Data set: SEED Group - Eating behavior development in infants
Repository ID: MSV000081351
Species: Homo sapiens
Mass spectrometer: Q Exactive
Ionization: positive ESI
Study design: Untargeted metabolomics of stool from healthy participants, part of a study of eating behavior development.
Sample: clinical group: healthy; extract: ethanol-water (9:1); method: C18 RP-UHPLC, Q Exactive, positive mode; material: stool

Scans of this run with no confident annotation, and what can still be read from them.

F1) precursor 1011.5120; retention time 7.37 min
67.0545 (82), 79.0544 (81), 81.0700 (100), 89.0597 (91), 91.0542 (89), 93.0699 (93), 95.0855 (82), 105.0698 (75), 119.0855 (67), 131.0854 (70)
Ion formula probably C49H80NaO20+. This ion alone may not settle the call.
Assigned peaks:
  67.0545: C5H7+
  79.0544: C6H7+
  81.0700: C6H9+
  89.0597: C4H9O2+
  91.0542: C7H7+
  93.0699: C7H9+
  95.0855: C7H11+
  105.0698: C8H9+
  119.0855: C9H11+
  131.0854: C10H11+

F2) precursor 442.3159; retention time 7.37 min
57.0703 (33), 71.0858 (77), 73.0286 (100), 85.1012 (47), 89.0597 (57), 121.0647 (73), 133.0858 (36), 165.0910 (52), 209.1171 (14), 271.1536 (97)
Ion C24H44NO6+, likely [M+NH4]+ of C24H40O6; structure open.
Assigned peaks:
  57.0703: C4H9+
  71.0858: C5H11+
  73.0286: C3H5O2+
  85.1012: C6H13+
  121.0647: C8H9O+
  165.0910: C10H13O2+
  209.1171: C12H17O3+
  271.1536: C14H23O5+

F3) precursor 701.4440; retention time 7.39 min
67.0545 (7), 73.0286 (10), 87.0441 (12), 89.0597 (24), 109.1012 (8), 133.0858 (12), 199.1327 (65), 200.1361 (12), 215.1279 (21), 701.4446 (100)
Ion formula probably C35H66NaO12+. This ion alone may not settle the call.
Assigned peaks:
  67.0545: C5H7+
  73.0286: C3H5O2+
  87.0441: C4H7O2+
  89.0597: C4H9O2+
  109.1012: C8H13+
  199.1327: C11H19O3+
  215.1279: C11H19O4+
  701.4446: C35H66NaO12+ precursor

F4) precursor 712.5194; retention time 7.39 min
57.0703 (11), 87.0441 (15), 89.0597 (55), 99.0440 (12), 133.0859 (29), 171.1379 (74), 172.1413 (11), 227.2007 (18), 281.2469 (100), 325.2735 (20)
Ion C36H74NO12+, likely [M+NH4]+ of C36H70O12; structure open. Class: Fatty Acyls. A better scan would help confirm this.
Assigned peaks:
  57.0703: C4H9+
  87.0441: C4H7O2+
  89.0597: C4H9O2+
  99.0440: C5H7O2+
  171.1379: C10H19O2+
  227.2007: C14H27O2+
  281.2469: C18H33O2+
  325.2735: C20H37O3+

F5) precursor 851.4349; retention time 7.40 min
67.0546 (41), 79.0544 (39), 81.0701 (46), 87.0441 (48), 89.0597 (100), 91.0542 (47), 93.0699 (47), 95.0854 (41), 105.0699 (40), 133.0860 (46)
Small ions: 105.0699 C8H9+, 95.0854 C7H11+, 93.0699 C7H9+, 91.0542 C7H7+, 89.0597 C4H9O2+, 87.0441 C4H7O2+, 81.0701 C6H9+, 79.0544 C6H7+, 67.0546 C5H7+. Possible markers: 91.0542 (benzyl or tropylium), 89.0597 (polyethylene glycol unit). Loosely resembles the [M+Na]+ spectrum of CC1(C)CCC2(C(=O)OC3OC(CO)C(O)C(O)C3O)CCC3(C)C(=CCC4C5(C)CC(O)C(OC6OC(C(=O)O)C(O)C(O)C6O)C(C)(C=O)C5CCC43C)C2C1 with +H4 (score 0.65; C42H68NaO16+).

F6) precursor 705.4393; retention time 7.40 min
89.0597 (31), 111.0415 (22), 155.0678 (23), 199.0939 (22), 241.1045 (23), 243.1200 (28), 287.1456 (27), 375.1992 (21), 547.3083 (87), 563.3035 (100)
Ion C34H66NaO13+, likely [M+Na]+ of C34H66O13; structure open.
Chance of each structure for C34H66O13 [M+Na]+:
  CCCCCCCCC1OOC(CCCCCCCC(=O)OCCOCCOCCOCCOCCOCCOCCOCCO)O1 (in silico) (0.12)
  C=CCOCCOCCOCCOCCOCCOCCOCCOCCOCCOCCOCCOC(=O)CCCCCCCC (0.05)
  other (0.83)
Assigned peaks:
  89.0597: C4H9O2+
  111.0415: C4H8NaO2+
  155.0678: C6H12NaO3+
  199.0939: C8H16NaO4+
  241.1045: C10H18NaO5+
  243.1200: C10H20NaO5+
  287.1456: C12H24NaO6+
  375.1992: C16H32NaO8+
  547.3083: C25H48NaO11+
  563.3035: C25H48NaO12+

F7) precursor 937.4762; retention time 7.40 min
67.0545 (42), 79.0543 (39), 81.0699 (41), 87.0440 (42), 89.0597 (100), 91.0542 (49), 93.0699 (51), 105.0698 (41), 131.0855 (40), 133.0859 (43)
Small ions: 131.0855 C10H11+, 105.0698 C8H9+, 93.0699 C7H9+, 91.0542 C7H7+, 89.0597 C4H9O2+, 87.0440 C4H7O2+, 81.0699 C6H9+, 79.0543 C6H7+, 67.0545 C5H7+. Possible markers: 91.0542 (benzyl or tropylium), 89.0597 (polyethylene glycol unit).

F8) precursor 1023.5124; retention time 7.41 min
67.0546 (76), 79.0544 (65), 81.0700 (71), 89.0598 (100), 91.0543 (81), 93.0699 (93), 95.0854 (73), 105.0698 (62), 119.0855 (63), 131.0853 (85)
Small ions: 131.0853 C10H11+, 119.0855 C9H11+, 105.0698 C8H9+, 95.0854 C7H11+, 93.0699 C7H9+, 91.0543 C7H7+, 89.0598 C4H9O2+, 81.0700 C6H9+, 79.0544 C6H7+, 67.0546 C5H7+. Possible markers: 91.0543 (benzyl or tropylium), 89.0598 (polyethylene glycol unit).
